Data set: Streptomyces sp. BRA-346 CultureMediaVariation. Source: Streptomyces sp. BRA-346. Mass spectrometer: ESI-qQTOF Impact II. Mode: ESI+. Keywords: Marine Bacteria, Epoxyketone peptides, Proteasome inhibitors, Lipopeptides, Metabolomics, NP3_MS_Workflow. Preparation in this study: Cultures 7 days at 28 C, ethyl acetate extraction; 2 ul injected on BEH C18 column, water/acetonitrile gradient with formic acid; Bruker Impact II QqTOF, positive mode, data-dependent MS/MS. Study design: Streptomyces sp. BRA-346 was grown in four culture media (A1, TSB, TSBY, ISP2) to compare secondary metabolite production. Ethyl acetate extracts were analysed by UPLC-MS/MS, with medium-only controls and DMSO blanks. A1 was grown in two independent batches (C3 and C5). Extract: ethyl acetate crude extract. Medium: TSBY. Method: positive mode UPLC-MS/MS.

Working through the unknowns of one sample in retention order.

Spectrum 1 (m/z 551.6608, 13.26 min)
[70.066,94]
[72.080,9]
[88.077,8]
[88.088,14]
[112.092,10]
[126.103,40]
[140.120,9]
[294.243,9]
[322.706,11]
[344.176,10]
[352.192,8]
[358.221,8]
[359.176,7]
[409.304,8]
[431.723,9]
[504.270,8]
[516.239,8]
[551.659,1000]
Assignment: Fragments with one fitting formula: 72.080 C4H10N+, 70.066 C4H8N+. No confident formula. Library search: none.

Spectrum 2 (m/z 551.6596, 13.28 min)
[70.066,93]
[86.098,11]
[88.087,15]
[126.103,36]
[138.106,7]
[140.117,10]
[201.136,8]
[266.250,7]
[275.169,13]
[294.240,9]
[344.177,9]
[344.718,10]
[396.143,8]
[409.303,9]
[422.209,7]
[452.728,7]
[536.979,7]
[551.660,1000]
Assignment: Fragments with one fitting formula: 126.103 C6H12N3+, 88.087 C3H10N3+, 70.066 C4H8N+. No confident formula. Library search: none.

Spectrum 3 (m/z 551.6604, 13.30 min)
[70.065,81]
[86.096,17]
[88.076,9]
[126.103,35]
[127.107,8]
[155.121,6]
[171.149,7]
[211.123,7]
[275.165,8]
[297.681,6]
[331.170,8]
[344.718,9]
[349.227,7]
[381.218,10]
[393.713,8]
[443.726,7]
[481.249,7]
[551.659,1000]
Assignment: Fragments with one fitting formula: 171.149 C9H19N2O+, 88.076 C4H10NO+, 86.096 C5H12N+, 70.065 C4H8N+. No confident formula. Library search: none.

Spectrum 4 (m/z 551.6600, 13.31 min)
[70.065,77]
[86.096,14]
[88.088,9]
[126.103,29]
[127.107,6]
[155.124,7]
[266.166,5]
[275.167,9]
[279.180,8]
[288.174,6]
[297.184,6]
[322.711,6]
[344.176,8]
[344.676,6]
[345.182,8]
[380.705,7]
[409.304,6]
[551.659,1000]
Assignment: Fragments with one fitting formula: 126.103 C6H12N3+, 86.096 C5H12N+, 70.065 C4H8N+. No confident formula. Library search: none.

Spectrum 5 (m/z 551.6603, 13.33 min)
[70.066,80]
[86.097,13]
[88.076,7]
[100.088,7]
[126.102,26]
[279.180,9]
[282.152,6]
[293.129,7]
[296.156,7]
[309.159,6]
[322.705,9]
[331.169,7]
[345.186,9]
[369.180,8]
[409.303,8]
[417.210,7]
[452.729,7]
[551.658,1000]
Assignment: Fragments with one fitting formula: 88.076 C4H10NO+, 86.097 C5H12N+, 70.066 C4H8N+. No confident formula. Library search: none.

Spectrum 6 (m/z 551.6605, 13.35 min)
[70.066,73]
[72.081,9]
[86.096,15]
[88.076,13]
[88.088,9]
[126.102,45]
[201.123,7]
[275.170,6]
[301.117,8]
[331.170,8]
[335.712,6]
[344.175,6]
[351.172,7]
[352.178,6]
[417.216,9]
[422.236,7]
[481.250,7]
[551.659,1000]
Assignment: Fragments with one fitting formula: 126.102 C6H12N3+, 88.088 C3H10N3+, 88.076 C4H10NO+, 72.081 C4H10N+, 70.066 C4H8N+. No confident formula. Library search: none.

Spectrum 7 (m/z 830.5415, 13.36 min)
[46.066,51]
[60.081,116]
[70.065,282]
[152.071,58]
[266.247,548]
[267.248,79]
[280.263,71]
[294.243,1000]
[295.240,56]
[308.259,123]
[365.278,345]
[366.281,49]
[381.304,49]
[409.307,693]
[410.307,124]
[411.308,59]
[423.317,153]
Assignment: Fragments with one fitting formula: 152.071 C8H10NO2+, 70.065 C4H8N+, 60.081 C3H10N+. No confident formula. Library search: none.

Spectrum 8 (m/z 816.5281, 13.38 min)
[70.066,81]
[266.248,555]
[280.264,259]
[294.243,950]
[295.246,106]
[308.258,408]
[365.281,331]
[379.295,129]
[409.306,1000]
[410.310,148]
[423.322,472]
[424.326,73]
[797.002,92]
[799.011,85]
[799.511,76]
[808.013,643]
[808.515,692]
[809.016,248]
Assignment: Fragments with one fitting formula: 70.066 C4H8N+. No confident formula. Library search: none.

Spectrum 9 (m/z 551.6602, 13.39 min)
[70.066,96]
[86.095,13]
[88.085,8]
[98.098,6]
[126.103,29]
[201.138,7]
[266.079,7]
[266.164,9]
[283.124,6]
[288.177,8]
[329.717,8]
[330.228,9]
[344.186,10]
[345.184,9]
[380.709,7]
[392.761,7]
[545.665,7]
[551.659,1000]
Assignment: Fragments with one fitting formula: 126.103 C6H12N3+, 70.066 C4H8N+. No confident formula. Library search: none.

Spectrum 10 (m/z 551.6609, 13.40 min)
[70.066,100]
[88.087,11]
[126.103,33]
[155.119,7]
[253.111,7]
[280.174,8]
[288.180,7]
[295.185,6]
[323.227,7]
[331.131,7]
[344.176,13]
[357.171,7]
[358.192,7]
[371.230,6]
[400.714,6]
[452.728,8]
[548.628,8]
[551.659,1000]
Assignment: Fragments with one fitting formula: 88.087 C3H10N3+, 70.066 C4H8N+. No confident formula. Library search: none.

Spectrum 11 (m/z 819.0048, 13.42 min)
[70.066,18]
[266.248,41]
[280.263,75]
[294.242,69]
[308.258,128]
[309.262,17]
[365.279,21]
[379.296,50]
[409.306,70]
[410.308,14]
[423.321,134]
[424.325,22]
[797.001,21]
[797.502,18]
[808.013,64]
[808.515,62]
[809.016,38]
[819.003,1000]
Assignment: Fragments with one fitting formula: 70.066 C4H8N+. No confident formula. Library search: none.

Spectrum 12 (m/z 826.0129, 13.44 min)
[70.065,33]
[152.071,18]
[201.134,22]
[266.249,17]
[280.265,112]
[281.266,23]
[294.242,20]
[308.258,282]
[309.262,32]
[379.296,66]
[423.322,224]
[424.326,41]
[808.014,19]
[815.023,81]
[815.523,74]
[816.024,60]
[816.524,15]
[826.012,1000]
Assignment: Fragments with one fitting formula: 152.071 C8H10NO2+, 70.065 C4H8N+. No confident formula. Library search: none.

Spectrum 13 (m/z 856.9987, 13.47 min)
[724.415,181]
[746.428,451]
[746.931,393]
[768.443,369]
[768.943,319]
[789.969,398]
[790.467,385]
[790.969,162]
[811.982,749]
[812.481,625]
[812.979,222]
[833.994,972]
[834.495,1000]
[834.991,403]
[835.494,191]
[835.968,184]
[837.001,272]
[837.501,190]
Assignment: No confident formula. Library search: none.

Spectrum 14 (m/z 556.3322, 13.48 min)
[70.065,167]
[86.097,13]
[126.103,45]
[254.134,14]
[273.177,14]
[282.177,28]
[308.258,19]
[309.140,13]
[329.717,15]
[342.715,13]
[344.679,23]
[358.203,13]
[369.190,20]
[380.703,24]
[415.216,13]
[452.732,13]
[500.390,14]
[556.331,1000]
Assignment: Fragments with one fitting formula: 86.097 C5H12N+, 70.065 C4H8N+. No confident formula. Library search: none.

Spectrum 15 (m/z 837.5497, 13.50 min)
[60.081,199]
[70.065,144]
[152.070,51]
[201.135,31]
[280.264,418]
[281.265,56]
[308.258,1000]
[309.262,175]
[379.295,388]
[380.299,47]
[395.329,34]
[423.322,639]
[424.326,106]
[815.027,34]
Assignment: Fragments with one fitting formula: 70.065 C4H8N+, 60.081 C3H10N+. No confident formula. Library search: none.

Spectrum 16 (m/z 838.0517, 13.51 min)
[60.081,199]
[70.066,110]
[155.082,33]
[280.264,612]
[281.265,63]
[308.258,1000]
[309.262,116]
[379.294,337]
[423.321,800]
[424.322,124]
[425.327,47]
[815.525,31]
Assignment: Fragments with one fitting formula: 70.066 C4H8N+, 60.081 C3H10N+. No confident formula. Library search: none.

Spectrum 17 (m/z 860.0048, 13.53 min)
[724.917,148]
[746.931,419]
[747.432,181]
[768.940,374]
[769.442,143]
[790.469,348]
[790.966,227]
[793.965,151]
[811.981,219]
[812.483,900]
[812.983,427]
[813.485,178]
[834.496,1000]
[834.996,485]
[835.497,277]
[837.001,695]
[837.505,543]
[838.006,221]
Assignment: Neutral losses: C3H9NO2 to 768.940. No confident formula. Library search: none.

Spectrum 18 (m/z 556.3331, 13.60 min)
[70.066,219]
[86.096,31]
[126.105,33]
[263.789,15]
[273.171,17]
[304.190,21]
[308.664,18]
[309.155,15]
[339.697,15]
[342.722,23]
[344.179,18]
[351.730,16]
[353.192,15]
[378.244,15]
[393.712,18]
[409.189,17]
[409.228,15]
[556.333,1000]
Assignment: Fragments with one fitting formula: 86.096 C5H12N+, 70.066 C4H8N+. No confident formula. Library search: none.

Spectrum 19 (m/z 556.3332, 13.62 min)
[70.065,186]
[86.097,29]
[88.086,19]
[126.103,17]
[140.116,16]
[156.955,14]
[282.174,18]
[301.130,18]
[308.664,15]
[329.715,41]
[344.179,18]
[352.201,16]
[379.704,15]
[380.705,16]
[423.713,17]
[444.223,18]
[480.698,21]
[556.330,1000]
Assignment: Fragments with one fitting formula: 88.086 C3H10N3+, 70.065 C4H8N+. No confident formula. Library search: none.

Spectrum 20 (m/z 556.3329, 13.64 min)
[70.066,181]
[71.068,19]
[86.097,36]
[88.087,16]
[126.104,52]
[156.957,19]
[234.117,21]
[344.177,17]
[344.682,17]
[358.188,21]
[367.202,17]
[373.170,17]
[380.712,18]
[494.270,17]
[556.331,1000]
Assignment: Fragments with one fitting formula: 88.087 C3H10N3+, 86.097 C5H12N+, 70.066 C4H8N+. No confident formula. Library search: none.

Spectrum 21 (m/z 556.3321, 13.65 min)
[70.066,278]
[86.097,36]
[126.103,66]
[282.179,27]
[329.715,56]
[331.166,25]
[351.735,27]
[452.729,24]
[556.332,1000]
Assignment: Fragments with one fitting formula: 86.097 C5H12N+, 70.066 C4H8N+. No confident formula. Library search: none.

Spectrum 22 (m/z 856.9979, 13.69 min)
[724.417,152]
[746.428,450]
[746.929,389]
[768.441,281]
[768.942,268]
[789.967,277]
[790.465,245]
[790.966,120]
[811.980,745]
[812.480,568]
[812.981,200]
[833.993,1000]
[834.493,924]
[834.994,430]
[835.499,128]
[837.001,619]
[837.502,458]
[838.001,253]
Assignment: Neutral losses: CH3NO to 811.980. No confident formula. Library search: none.

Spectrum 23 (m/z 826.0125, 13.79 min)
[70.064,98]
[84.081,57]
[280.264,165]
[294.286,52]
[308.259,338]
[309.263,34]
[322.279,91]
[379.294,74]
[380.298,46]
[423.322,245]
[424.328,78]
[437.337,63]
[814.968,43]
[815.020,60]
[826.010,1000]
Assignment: Fragments with one fitting formula: 84.081 C5H10N+, 70.064 C4H8N+. No confident formula. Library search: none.

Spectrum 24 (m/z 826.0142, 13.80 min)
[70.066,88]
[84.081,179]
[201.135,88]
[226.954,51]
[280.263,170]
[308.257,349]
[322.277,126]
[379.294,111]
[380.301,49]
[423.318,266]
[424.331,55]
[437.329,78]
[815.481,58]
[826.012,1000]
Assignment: Fragments with one fitting formula: 84.081 C5H10N+, 70.066 C4H8N+. No confident formula. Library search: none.

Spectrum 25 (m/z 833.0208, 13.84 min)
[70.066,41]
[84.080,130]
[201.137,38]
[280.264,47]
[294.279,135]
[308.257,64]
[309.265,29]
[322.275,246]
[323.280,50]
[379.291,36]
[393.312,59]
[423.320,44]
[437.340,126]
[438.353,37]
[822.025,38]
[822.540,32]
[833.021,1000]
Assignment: Fragments with one fitting formula: 84.080 C5H10N+, 70.066 C4H8N+. No confident formula. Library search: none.
